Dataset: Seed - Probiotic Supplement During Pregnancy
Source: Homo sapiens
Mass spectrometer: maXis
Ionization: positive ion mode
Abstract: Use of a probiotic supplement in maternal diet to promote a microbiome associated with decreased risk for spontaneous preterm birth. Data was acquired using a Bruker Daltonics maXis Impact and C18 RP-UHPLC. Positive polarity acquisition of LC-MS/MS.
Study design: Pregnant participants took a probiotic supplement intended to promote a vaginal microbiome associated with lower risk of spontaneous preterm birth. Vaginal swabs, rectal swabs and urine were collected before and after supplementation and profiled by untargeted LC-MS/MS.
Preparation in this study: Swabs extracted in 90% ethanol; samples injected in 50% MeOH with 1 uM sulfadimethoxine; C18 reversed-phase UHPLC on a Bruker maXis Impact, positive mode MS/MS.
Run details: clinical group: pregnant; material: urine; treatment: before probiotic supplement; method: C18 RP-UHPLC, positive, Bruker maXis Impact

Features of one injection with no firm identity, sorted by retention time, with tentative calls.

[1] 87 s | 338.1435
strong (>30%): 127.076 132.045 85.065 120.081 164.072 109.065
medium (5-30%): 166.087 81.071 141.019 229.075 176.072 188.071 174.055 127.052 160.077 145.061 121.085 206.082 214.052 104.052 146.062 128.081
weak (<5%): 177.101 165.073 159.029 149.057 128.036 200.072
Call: Ion formula probably C13H24NO9+. A better scan would help confirm this.
Peak assignments: 206.082 C11H12NO3+; 188.071 C11H10NO2+; 176.072 C10H10NO2+; 174.055 C10H8NO2+; 166.087 C9H12NO2+; 164.072 C9H10NO2+; 159.029 C6H7O5+; 141.019 C6H5O4+; 127.076 C7H11O2+; 109.065 C7H9O+; 85.065 C5H9O+; 81.071 C6H9+

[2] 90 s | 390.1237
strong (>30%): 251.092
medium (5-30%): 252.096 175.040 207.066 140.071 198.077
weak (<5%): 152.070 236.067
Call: Likely formula C16H24NO8S ([M]+, ion C16H24NO8S+).
Structure candidates for C16H24NO8S [M]+, most likely first: COc1cc(C=CC(=O)OCC[N+](C)(C)C)cc(OC)c1OS(=O)(=O)O (in silico): 15%; none of these: 85%
Peak assignments: 251.092 C13H15O5+; 207.066 C11H11O4+; 198.077 C9H12NO4+; 175.040 C10H7O3+; 140.071 C7H10NO2+

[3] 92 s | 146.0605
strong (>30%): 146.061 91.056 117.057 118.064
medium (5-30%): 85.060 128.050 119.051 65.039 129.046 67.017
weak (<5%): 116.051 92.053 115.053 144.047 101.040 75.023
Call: Composition C9H8NO+; not identified further. A better scan would help confirm this.

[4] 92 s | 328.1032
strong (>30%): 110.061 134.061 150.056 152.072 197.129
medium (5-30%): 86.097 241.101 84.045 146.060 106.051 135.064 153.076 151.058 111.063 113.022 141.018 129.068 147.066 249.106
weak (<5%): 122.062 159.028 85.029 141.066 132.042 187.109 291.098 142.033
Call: Likely Acetaminophen glucuronide, CC(=O)Nc1ccc(OC2OC(C(=O)O)C(O)C(O)C2O)cc1 or a close isomer (C14H17NO8, [M+H]+).
Structure candidates for C14H17NO8 [M+H]+, most likely first: CC(=O)Nc1ccccc1OC1OC(C(=O)O)C(O)C(O)C1O: 28%; Acetaminophen glucuronide, CC(=O)Nc1ccc(OC2OC(C(=O)O)C(O)C(O)C2O)cc1: 22%; none of these: 50%
Peak assignments: 152.072 C8H10NO2+; 150.056 C8H8NO2+; 147.066 C6H11O4+; 146.060 C9H8NO+; 141.018 C6H5O4+; 134.061 C8H8NO+; 110.061 C6H8NO+; 106.051 C3H8NO3+; 86.097 C5H12N+; 84.045 C4H6NO+

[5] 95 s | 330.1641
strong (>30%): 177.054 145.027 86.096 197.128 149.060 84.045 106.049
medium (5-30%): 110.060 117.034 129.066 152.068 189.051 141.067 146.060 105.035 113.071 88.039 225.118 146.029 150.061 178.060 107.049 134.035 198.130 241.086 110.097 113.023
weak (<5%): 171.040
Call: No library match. No formula scored well. Small ions: 113.071 C5H9N2O+, 113.023 C5H5O3+, 110.097 C7H12N+, 88.039 C3H6NO2+, 86.096 C5H12N+, 84.045 C4H6NO+. Often a marker: 86.096 (leucine or isoleucine immonium), 84.045 (glutamate or glutamine fragment); isomers are possible.

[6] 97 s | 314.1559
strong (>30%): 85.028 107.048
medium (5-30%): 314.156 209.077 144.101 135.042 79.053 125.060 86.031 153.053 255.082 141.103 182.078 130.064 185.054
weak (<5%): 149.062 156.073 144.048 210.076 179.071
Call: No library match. Tentative formulas, best first: C10H24N3O8+, score 0.12.

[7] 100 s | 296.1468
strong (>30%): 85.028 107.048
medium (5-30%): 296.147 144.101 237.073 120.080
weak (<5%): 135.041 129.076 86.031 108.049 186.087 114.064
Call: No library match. No formula scored well. Neutral losses: C3H9N to 237.073. Small ions: 85.028 C4H5O2+.

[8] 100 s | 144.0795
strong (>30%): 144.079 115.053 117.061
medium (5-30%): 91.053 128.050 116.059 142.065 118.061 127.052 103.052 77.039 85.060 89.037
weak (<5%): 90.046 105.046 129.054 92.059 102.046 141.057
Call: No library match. No formula scored well. Neutral losses: NH3 to 127.052. Small ions: 77.039 C6H5+.
